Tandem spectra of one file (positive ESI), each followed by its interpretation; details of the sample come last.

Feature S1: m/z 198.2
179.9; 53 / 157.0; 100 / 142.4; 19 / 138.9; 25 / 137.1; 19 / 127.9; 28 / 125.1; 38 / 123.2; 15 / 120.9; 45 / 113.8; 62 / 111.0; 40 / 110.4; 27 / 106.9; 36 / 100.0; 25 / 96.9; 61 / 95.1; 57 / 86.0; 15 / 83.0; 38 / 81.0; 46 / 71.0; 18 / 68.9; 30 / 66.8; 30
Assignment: Tentative composition C12H24NO+. This spectrum alone may not be enough to confirm it. It comes off at 27.3 min. CE 35.

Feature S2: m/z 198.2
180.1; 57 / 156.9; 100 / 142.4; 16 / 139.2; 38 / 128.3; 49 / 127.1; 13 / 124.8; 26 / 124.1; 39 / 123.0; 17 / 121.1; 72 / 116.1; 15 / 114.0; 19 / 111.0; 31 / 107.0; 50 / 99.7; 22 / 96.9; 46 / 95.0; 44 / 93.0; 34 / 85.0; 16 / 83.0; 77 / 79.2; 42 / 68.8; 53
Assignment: Tentative composition C12H24NO+. This spectrum alone may not be enough to confirm it. It comes off at 27.4 min. CE 35.

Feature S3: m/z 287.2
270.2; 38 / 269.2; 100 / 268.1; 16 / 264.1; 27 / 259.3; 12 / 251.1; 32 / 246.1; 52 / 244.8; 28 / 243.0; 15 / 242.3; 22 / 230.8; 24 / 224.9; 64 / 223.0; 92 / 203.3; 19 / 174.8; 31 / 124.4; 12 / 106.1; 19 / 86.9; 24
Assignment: Tentative composition C16H31O4+. This spectrum alone may not be enough to confirm it. It comes off at 27.4 min. CE 35.

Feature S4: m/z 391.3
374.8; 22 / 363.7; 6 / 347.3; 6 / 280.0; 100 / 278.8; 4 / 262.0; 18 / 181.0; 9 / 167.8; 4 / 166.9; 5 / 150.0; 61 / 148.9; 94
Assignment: Tentative composition C24H39O4+. This spectrum alone may not be enough to confirm it. It comes off at 27.5 min. CE 35.

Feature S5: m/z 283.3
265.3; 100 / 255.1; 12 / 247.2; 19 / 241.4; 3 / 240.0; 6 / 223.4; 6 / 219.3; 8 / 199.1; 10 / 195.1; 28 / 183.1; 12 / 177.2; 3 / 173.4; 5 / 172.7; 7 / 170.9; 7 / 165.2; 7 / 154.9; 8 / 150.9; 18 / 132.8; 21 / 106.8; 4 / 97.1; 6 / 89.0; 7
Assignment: Tentative composition C18H35O2+. This spectrum alone may not be enough to confirm it. It comes off at 27.7 min. CE 35.

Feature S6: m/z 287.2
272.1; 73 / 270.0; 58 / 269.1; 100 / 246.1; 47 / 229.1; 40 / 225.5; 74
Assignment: Tentative composition C16H31O4+. A better scan would help confirm this. It comes off at 27.9 min. CE 35.

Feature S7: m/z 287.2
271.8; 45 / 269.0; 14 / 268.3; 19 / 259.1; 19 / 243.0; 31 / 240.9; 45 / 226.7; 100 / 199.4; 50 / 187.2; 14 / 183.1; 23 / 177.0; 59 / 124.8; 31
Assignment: Tentative composition C16H31O4+. A better scan would help confirm this. It comes off at 27.9 min. CE 35.

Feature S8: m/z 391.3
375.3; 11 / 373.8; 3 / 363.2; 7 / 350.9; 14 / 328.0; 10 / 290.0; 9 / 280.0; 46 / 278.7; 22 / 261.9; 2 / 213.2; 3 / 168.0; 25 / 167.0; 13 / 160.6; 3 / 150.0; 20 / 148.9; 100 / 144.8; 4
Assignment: Tentative composition C24H39O4+. This spectrum alone may not be enough to confirm it. It comes off at 28.0 min. CE 35.

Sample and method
Mass spectrometer: LTQ-FT (Thermo Fisher Scientific)
Sample metadata: blank injection
Dataset: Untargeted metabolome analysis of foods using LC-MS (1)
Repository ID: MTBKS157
